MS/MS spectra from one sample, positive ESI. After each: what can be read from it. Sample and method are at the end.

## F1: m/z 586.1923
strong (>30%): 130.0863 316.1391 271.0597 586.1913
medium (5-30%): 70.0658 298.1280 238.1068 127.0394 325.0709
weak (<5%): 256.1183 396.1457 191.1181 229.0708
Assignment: Tentative formulas, best first: C29H32NO12+, score 0.68. Assuming C29H32NO12+: assigned ions: 396.1457 C22H22NO6+, 325.0709 C18H13O6+, 316.1391 C14H22NO7+, 298.1280 C14H20NO6+, 271.0597 C15H11O5+, 256.1183 C12H18NO5+, 238.1068 C12H16NO4+, 130.0863 C6H12NO2+, 127.0394 C6H7O3+, 70.0658 C4H8N+. Retention 5.2 min.

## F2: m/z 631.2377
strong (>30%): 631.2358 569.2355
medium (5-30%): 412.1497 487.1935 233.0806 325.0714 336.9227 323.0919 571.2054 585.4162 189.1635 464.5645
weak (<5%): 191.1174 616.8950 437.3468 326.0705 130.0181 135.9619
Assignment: Tentative composition C30H40NaO13+. A better scan would help confirm this. Retention 5.3 min.
Peak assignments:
631.2358: precursor
569.2355: C29H38NaO10+ (loss of CH2O3)
487.1935: C24H32NaO9+ (loss of C6H8O4)
412.1497: C21H25NaO7+•
325.0714: C18H13O6+
323.0919: C19H15O5+
233.0806: C13H13O4+
189.1635: C14H21+

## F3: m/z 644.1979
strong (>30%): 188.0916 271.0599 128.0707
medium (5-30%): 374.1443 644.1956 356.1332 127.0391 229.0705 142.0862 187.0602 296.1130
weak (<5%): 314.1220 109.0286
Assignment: Tentative composition C31H34NO14+. Another ion of the same compound would help confirm this. Retention 5.3 min.
Peak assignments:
644.1956: precursor
374.1443: C16H24NO9+
356.1332: C16H22NO8+
296.1130: C14H18NO6+
271.0599: C15H11O5+
229.0705: C10H13O6+
188.0916: C8H14NO4+
187.0602: C8H11O5+
142.0862: C7H12NO2+
128.0707: C6H10NO2+
127.0391: C6H7O3+

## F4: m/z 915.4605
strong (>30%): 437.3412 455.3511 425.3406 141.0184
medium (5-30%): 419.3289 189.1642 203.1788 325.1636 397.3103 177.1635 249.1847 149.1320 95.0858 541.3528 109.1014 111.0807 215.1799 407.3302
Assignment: Tentative composition C45H71O19+. Another ion of the same compound would help confirm this. Retention 5.3 min.
Peak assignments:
541.3528: C33H49O6+
455.3511: C30H47O3+
437.3412: C30H45O2+
425.3406: C29H45O2+
407.3302: C29H43O+
397.3103: C27H41O2+
325.1636: C17H25O6+
249.1847: C16H25O2+
215.1799: C16H23+
203.1788: C15H23+
189.1642: C14H21+
177.1635: C13H21+
149.1320: C11H17+
141.0184: C6H5O4+
111.0807: C7H11O+
109.1014: C8H13+
95.0858: C7H11+

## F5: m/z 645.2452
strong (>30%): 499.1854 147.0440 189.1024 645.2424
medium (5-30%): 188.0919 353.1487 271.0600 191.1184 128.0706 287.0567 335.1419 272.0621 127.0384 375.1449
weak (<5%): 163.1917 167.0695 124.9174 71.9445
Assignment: Tentative composition C33H39O13+. What was isolated is the M+2 isotope of that ion. Retention 5.3 min.

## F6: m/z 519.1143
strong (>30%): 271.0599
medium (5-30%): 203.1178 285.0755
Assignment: Tentative composition C24H23O13+. Retention 5.3 min.
Structure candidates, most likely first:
O=C(O)CC(=O)OCC1OC(Oc2cc(O)c3c(=O)cc(-c4ccc(O)cc4)oc3c2)C(O)C(O)C1O as [M+H]+ (0.16)
Pelargonidin 3-O-(6-O-malonyl-glucoside), O=C(O)CC(=O)OCC1OC(Oc2cc3c(O)cc(O)cc3[o+]c2-c2ccc(O)cc2)C(O)C(O)C1O as [M]+ (0.11)
Malonylgenistin, O=C(O)CC(=O)OCC1OC(Oc2cc(O)c3c(=O)c(-c4ccc(O)cc4)coc3c2)C(O)C(O)C1O as [M+H]+ (0.10)
O=C(O)CC(=O)OCC1OC(Oc2ccc3occ(-c4ccc(O)cc4)c(=O)c3c2O)C(O)C(O)C1O as [M+H]+ (0.05)
none of these (0.58)
Peak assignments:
285.0755: C16H13O5+
271.0599: C15H11O5+

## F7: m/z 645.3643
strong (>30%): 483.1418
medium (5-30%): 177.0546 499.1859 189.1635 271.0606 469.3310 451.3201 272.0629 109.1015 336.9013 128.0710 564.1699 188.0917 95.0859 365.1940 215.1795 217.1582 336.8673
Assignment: The ion is C36H53O10+. A better scan would help confirm this. Some main peaks are unassigned, so the spectrum may be mixed. Retention 5.4 min.

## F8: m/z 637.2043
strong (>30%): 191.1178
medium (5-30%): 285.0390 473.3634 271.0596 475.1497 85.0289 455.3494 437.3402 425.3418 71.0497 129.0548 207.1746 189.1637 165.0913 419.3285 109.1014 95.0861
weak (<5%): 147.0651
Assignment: Neutral losses: C6H10O5 to 475.1497. By mass alone: 129.0548 C6H9O3+, 109.1014 C8H13+, 95.0861 C7H11+, 85.0289 C4H5O2+, 71.0497 C4H7O+. Retention 5.4 min.

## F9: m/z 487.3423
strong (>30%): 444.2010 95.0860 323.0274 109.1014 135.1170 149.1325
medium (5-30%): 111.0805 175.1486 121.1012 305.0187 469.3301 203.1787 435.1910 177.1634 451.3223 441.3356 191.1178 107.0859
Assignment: The ion is C30H47O5+. Retention 5.4 min.
Peak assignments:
469.3301: C30H45O4+ (loss of H2O)
451.3223: C30H43O3+ (loss of 2 H2O)
441.3356: C29H45O3+ (loss of CH2O2)
203.1787: C15H23+
177.1634: C13H21+
175.1486: C13H19+
149.1325: C11H17+
135.1170: C10H15+
121.1012: C9H13+
111.0805: C7H11O+
109.1014: C8H13+
107.0859: C8H11+
95.0860: C7H11+

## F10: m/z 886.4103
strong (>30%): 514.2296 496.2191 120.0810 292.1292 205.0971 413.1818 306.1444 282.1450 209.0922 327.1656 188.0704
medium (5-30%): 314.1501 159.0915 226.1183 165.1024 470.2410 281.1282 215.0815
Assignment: Tentative composition C44H56N9O11+. Retention 5.5 min.
Peak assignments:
314.1501: C17H20N3O3+
306.1444: C15H20N3O4+
292.1292: C14H18N3O4+
281.1282: C17H17N2O2+
226.1183: C10H16N3O3+
215.0815: C12H11N2O2+
209.0922: C10H13N2O3+
205.0971: C11H13N2O2+
188.0704: C11H10NO2+
165.1024: C9H13N2O+
159.0915: C10H11N2+
120.0810: C8H10N+

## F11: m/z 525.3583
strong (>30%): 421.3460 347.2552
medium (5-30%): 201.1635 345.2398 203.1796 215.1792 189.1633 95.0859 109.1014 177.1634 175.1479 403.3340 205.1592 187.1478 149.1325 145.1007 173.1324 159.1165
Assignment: Tentative composition C33H49O5+. Retention 5.6 min.
Peak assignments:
421.3460: C30H45O+ (loss of C3H4O4)
215.1792: C16H23+
205.1592: C14H21O+
203.1796: C15H23+
201.1635: C15H21+
189.1633: C14H21+
187.1478: C14H19+
177.1634: C13H21+
175.1479: C13H19+
173.1324: C13H17+
159.1165: C12H15+
149.1325: C11H17+
145.1007: C11H13+
109.1014: C8H13+
95.0859: C7H11+

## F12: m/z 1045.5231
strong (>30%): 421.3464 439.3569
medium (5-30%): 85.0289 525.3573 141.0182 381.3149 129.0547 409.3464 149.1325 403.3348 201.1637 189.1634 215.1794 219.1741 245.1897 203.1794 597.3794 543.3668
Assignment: C51H81O22+; most likely C51H80O22 as [M+H]+. No structure assigned. Retention 5.6 min.
Peak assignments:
597.3794: C36H53O7+
439.3569: C30H47O2+
421.3464: C30H45O+
409.3464: C29H45O+
403.3348: C30H43+
381.3149: C27H41O+
245.1897: C17H25O+
219.1741: C15H23O+
215.1794: C16H23+
203.1794: C15H23+
201.1637: C15H21+
189.1634: C14H21+
149.1325: C11H17+
141.0182: C6H5O4+
129.0547: C6H9O3+
85.0289: C4H5O2+

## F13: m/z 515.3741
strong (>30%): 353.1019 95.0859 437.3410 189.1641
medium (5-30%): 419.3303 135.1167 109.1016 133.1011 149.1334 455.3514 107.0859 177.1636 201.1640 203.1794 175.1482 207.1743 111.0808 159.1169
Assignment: The ion is C32H51O5+. Retention 5.8 min.
Peak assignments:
455.3514: C30H47O3+ (loss of C2H4O2)
437.3410: C30H45O2+ (loss of C2H6O3)
419.3303: C30H43O+ (loss of C2H8O4)
207.1743: C14H23O+
203.1794: C15H23+
201.1640: C15H21+
189.1641: C14H21+
177.1636: C13H21+
175.1482: C13H19+
159.1169: C12H15+
149.1334: C11H17+
135.1167: C10H15+
133.1011: C10H13+
111.0808: C7H11O+
109.1016: C8H13+
107.0859: C8H11+
95.0859: C7H11+

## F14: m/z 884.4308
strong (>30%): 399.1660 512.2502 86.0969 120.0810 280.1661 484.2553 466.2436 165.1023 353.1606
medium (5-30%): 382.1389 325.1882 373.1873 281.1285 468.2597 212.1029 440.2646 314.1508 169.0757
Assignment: Tentative composition C45H58N9O10+. Retention 5.9 min.
Peak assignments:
314.1508: C17H20N3O3+
281.1285: C17H17N2O2+
280.1661: C14H22N3O3+
212.1029: C9H14N3O3+
169.0757: C11H9N2+
165.1023: C9H13N2O+
120.0810: C8H10N+
86.0969: C5H12N+

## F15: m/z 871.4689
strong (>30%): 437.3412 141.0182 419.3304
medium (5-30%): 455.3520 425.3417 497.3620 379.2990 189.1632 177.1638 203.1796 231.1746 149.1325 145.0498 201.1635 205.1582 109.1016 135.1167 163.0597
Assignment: C44H71O17+; most likely C44H70O17 as [M+H]+. No structure assigned. Retention 5.9 min.
Peak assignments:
497.3620: C32H49O4+
455.3520: C30H47O3+
437.3412: C30H45O2+
425.3417: C29H45O2+
419.3304: C30H43O+
379.2990: C27H39O+
231.1746: C16H23O+
205.1582: C14H21O+
203.1796: C15H23+
201.1635: C15H21+
189.1632: C14H21+
177.1638: C13H21+
163.0597: C6H11O5+
149.1325: C11H17+
145.0498: C6H9O4+
141.0182: C6H5O4+
135.1167: C10H15+
109.1016: C8H13+

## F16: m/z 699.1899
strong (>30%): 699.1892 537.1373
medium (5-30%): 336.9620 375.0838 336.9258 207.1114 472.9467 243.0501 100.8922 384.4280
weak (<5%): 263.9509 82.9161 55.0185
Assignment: Tentative composition C32H36NaO16+. Retention 6.0 min.
Peak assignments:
699.1892: precursor
537.1373: C26H26NaO11+ (loss of C6H10O5)
375.0838: C20H16NaO6+
243.0501: C10H11O7+
55.0185: C3H3O+

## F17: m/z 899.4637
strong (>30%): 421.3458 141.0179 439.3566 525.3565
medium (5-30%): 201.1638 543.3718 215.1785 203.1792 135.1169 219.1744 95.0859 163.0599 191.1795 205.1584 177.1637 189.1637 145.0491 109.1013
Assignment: C45H71O18+; most likely C45H70O18 as [M+H]+. No structure assigned. Retention 6.0 min.
Peak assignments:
543.3718: C26H55O11+
525.3565: C33H49O5+
439.3566: C30H47O2+
421.3458: C30H45O+
219.1744: C15H23O+
205.1584: C14H21O+
203.1792: C15H23+
201.1638: C15H21+
191.1795: C14H23+
189.1637: C14H21+
177.1637: C13H21+
163.0599: C6H11O5+
145.0491: C6H9O4+
141.0179: C6H5O4+
135.1169: C10H15+
109.1013: C8H13+
95.0859: C7H11+

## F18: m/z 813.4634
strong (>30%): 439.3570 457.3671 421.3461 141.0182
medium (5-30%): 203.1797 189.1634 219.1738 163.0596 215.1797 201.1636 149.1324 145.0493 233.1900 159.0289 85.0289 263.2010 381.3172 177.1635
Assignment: Tentatively Kudzusaponin SA1, CC1(C)CC2C3=CCC4C5(C)CCC(OC6OC(C(=O)O)C(O)C(O)C6OC6OC(CO)C(O)C(O)C6O)C(C)(CO)C5CCC4(C)C3(C)CCC2(C)C(O)C1O or a related isomer (C42H68O15, [M+H]+). Retention 6.2 min.
Structure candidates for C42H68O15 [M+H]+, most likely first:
Kudzusaponin SA1, CC1(C)CC2C3=CCC4C5(C)CCC(OC6OC(C(=O)O)C(O)C(O)C6OC6OC(CO)C(O)C(O)C6O)C(C)(CO)C5CCC4(C)C3(C)CCC2(C)C(O)C1O (0.16)
none of these (0.84)
Peak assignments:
457.3671: C30H49O3+
439.3570: C30H47O2+
421.3461: C30H45O+
381.3172: C27H41O+
263.2010: C17H27O2+
233.1900: C16H25O+
219.1738: C15H23O+
215.1797: C16H23+
203.1797: C15H23+
201.1636: C15H21+
189.1634: C14H21+
177.1635: C13H21+
163.0596: C6H11O5+
159.0289: C6H7O5+
149.1324: C11H17+
145.0493: C6H9O4+
141.0182: C6H5O4+
85.0289: C4H5O2+

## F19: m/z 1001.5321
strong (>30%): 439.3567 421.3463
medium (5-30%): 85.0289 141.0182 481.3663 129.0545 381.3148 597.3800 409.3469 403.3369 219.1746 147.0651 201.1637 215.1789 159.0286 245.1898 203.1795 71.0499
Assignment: Tentatively CC(=O)OC1CC2(C)C(=CCC3C4(C)CCC(OC5OC(C(=O)O)C(O)C(OC6OC(CO)C(O)C(O)C6O)C5O)C(C)(C)C4CCC32C)C2CC(C)(C)CC(O)C12COC1OC(C)C(O)C(O)C1O or a related isomer (C50H80O20, [M+H]+). Retention 6.4 min.
Peak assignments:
597.3800: C36H53O7+
481.3663: C32H49O3+
439.3567: C30H47O2+
421.3463: C30H45O+
409.3469: C29H45O+
403.3369: C30H43+
381.3148: C27H41O+
245.1898: C17H25O+
219.1746: C15H23O+
215.1789: C16H23+
203.1795: C15H23+
201.1637: C15H21+
159.0286: C6H7O5+
147.0651: C6H11O4+
141.0182: C6H5O4+
129.0545: C6H9O3+
85.0289: C4H5O2+
71.0499: C4H7O+

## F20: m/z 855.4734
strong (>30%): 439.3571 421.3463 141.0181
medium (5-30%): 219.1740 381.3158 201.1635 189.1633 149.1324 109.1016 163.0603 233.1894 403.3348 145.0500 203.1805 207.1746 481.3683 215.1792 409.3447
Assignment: C44H71O16+; most likely C44H70O16 as [M+H]+. No structure assigned. Retention 6.5 min.
Peak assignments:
481.3683: C32H49O3+
439.3571: C30H47O2+
421.3463: C30H45O+
403.3348: C30H43+
381.3158: C27H41O+
233.1894: C16H25O+
219.1740: C15H23O+
215.1792: C16H23+
207.1746: C14H23O+
203.1805: C15H23+
201.1635: C15H21+
189.1633: C14H21+
163.0603: C6H11O5+
149.1324: C11H17+
145.0500: C6H9O4+
141.0181: C6H5O4+
109.1016: C8H13+

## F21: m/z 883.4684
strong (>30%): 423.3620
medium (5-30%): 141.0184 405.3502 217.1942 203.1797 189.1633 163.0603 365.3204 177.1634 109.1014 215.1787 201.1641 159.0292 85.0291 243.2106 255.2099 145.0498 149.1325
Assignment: C45H71O17+; most likely C45H70O17 as [M+H]+. No structure assigned. Retention 6.7 min.
Peak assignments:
423.3620: C30H47O+
405.3502: C30H45+
365.3204: C27H41+
255.2099: C19H27+
243.2106: C18H27+
217.1942: C16H25+
215.1787: C16H23+
203.1797: C15H23+
201.1641: C15H21+
189.1633: C14H21+
177.1634: C13H21+
163.0603: C6H11O5+
159.0292: C6H7O5+
149.1325: C11H17+
145.0498: C6H9O4+
141.0184: C6H5O4+
109.1014: C8H13+
85.0291: C4H5O2+

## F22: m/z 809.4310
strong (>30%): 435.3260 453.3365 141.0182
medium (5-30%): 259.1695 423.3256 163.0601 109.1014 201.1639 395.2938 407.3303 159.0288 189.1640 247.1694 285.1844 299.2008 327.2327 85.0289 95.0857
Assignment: C42H65O15+; most likely C42H64O15 as [M+H]+. No structure assigned. Retention 6.8 min.
Structure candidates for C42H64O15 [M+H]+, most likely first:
CC12CC(OC1=O)C1(C)CCC3(C)C(=CCC4C5(C)CCC(OC6OC(C(=O)O)C(O)C(O)C6OC6OC(CO)C(O)C(O)C6O)C(C)(CO)C5CCC43C)C1C2 (0.23)
none of these (0.77)
Peak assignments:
453.3365: C30H45O3+
435.3260: C30H43O2+
423.3256: C29H43O2+
407.3303: C29H43O+
395.2938: C27H39O2+
327.2327: C22H31O2+
299.2008: C20H27O2+
285.1844: C19H25O2+
259.1695: C17H23O2+
247.1694: C16H23O2+
201.1639: C15H21+
189.1640: C14H21+
163.0601: C6H11O5+
159.0288: C6H7O5+
141.0182: C6H5O4+
109.1014: C8H13+
95.0857: C7H11+
85.0289: C4H5O2+

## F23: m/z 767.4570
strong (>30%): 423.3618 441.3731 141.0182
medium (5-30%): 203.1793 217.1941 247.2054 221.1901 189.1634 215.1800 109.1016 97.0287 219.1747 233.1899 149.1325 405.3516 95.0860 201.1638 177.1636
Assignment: [M+H]+ of C41H66O13; probably Soyasaponin IV, CC1(C)CC(O)C2(C)CCC3(C)C(=CCC4C5(C)CCC(OC6OC(C(=O)O)C(O)C(O)C6OC6OCC(O)C(O)C6O)C(C)(CO)C5CCC43C)C2C1 or a near isomer. Retention 6.9 min.
Structure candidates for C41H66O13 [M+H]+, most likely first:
Soyasaponin IV, CC1(C)CC(O)C2(C)CCC3(C)C(=CCC4C5(C)CCC(OC6OC(C(=O)O)C(O)C(O)C6OC6OCC(O)C(O)C6O)C(C)(CO)C5CCC43C)C2C1 (0.30)
CC1(C)CC(O)C2(C)CCC3(C)C(=CCC4C5(C)CCC(OC6OC(C(=O)O)C(O)C(O)C6OC6OC(CO)C(O)C6O)C(C)(CO)C5CCC43C)C2C1 (0.05)
none of these (0.65)
Peak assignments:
441.3731: C30H49O2+
423.3618: C30H47O+
405.3516: C30H45+
247.2054: C17H27O+
233.1899: C16H25O+
221.1901: C15H25O+
219.1747: C15H23O+
215.1800: C16H23+
203.1793: C15H23+
201.1638: C15H21+
189.1634: C14H21+
177.1636: C13H21+
149.1325: C11H17+
141.0182: C6H5O4+
109.1016: C8H13+
97.0287: C5H5O2+
95.0860: C7H11+

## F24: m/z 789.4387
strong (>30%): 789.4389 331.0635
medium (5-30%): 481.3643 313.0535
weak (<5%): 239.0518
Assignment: [M+Na]+ of C41H66O13; probably Soyasaponin IV, CC1(C)CC(O)C2(C)CCC3(C)C(=CCC4C5(C)CCC(OC6OC(C(=O)O)C(O)C(O)C6OC6OCC(O)C(O)C6O)C(C)(CO)C5CCC43C)C2C1 or a near isomer. Retention 6.9 min.
Structure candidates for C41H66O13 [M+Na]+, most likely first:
Soyasaponin IV, CC1(C)CC(O)C2(C)CCC3(C)C(=CCC4C5(C)CCC(OC6OC(C(=O)O)C(O)C(O)C6OC6OCC(O)C(O)C6O)C(C)(CO)C5CCC43C)C2C1 (0.23)
none of these (0.77)
Peak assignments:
789.4389: precursor
481.3643: C30H50NaO3+
331.0635: C11H16NaO10+
313.0535: C11H14NaO9+

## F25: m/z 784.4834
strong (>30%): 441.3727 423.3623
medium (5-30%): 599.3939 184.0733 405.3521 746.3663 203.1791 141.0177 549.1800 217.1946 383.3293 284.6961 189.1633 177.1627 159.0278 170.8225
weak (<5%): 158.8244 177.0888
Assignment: [M+NH4]+ of C41H66O13; probably Soyasaponin IV, CC1(C)CC(O)C2(C)CCC3(C)C(=CCC4C5(C)CCC(OC6OC(C(=O)O)C(O)C(O)C6OC6OCC(O)C(O)C6O)C(C)(CO)C5CCC43C)C2C1 or a near isomer. Retention 6.9 min.
Structure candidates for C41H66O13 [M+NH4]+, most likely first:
Soyasaponin IV, CC1(C)CC(O)C2(C)CCC3(C)C(=CCC4C5(C)CCC(OC6OC(C(=O)O)C(O)C(O)C6OC6OCC(O)C(O)C6O)C(C)(CO)C5CCC43C)C2C1 (0.43)
CC1(C)CC(O)C2(C)CCC3(C)C(=CCC4C5(C)CCC(OC6OC(C(=O)O)C(O)C(O)C6OC6OC(CO)C(O)C6O)C(C)(CO)C5CCC43C)C2C1 (0.07)
none of these (0.50)
Peak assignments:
441.3727: C30H49O2+
423.3623: C30H47O+
405.3521: C30H45+
383.3293: C27H43O+
217.1946: C16H25+
203.1791: C15H23+
189.1633: C14H21+
184.0733: C9H12O4+•
141.0177: C6H5O4+

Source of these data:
Organism or sample type: Genista tinctoria
Mass spectrometer: Orbitrap Fusion
Study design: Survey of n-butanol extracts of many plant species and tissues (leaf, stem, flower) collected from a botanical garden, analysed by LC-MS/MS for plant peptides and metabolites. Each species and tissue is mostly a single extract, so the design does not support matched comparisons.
Setting: botanical garden, adult live plants
Study: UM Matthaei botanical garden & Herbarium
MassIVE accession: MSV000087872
